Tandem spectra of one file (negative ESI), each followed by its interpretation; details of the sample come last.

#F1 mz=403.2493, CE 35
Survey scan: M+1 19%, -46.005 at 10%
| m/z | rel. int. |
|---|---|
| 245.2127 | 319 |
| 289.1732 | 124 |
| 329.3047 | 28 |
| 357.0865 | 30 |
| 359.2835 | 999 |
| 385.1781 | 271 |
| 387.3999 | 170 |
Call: Best ion formula, uncertain: C24H35O5-. This scan alone may not settle the call. Much of the strong signal is not assigned to this ion. RT = 5720 s

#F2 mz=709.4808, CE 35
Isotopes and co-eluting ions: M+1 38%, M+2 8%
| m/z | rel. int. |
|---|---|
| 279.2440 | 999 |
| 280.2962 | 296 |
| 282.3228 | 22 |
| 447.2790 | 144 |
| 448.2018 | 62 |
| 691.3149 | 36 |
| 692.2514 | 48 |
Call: Best ion formula, uncertain: C40H70O8P-. This scan alone may not settle the call. RT = 5725 s

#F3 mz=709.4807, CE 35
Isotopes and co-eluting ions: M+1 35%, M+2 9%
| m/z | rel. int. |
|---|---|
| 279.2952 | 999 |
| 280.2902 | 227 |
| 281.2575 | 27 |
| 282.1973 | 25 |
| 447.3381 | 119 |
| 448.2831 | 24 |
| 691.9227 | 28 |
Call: Best ion formula, uncertain: C40H70O8P-. This scan alone may not settle the call. Much of the strong signal is not assigned to this ion. RT = 5731 s

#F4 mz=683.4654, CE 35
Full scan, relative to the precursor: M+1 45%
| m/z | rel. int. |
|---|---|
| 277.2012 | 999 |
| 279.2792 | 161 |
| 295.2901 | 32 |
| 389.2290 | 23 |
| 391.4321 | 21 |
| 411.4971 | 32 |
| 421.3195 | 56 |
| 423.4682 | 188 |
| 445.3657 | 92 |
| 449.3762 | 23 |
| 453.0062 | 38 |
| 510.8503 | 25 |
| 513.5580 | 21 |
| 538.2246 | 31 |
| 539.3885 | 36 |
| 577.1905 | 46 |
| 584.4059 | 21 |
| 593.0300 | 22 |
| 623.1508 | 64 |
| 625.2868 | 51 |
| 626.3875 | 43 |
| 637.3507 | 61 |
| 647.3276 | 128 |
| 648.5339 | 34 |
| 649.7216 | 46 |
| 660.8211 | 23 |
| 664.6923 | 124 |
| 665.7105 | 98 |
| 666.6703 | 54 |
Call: Ranked ion formulas (unconfirmed): C40H63N2O7-, score 0.15. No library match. RT = 5734 s

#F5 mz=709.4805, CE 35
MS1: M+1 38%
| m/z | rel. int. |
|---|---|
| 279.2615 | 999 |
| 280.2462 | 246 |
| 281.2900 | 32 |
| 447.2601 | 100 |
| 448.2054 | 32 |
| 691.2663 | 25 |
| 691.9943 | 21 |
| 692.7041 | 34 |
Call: Ion formula C40H70O8P-; adduct and structure open. This scan alone may not settle the call. Much of the strong signal is not assigned to this ion. RT = 5754 s

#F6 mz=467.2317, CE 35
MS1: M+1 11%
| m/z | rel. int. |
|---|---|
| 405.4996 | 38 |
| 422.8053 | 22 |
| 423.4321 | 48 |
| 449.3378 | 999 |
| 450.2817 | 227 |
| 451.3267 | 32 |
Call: Best ion formula, uncertain: C21H39O9S-. Much of the strong signal is not assigned to this ion. RT = 5756 s

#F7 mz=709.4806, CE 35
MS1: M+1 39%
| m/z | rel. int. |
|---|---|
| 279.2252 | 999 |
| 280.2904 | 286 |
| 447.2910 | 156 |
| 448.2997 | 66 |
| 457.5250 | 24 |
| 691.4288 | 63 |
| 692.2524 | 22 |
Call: Ion C40H70O8P-, likely [M-H]- of C40H71O8P; structure open. This scan alone may not settle the call. Estimated probability 0.93. RT = 5757 s.
Chance of each structure for C40H71O8P [M-H]-: CCCCCC=CCC=CCCCCCCCC(=O)OCC(COP(=O)(O)OC)OC(=O)CCCCCCCC=CCC=CCCCCC, p=16% | CCCC=CCC=CCCCCCCCC(=O)OCC(COP(=O)(O)OCCC)OC(=O)CCCCCCCC=CCC=CCCCCC, p=5% | CCCCC=CCC=CCCCCCCCC(=O)OCC(COP(=O)(O)OCC)OC(=O)CCCCCCCC=CCC=CCCCCC, p=4% | not listed, p=75%

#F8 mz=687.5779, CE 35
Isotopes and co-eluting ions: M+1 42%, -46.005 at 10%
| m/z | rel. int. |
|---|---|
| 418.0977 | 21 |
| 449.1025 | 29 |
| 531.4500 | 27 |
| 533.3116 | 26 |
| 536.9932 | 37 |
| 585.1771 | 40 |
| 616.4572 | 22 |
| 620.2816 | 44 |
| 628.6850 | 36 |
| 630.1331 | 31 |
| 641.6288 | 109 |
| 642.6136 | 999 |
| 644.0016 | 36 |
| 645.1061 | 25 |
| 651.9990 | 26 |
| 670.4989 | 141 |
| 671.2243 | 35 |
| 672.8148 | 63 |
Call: Best ion formula, uncertain: C40H79O8-. Much of the strong signal is not assigned to this ion. RT = 5761 s

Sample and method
Mass spectrometer: LTQ-FT (Thermo Fisher Scientific)
This injection: blank or medium control
Title: LC-MS analysis of parsley
Accession: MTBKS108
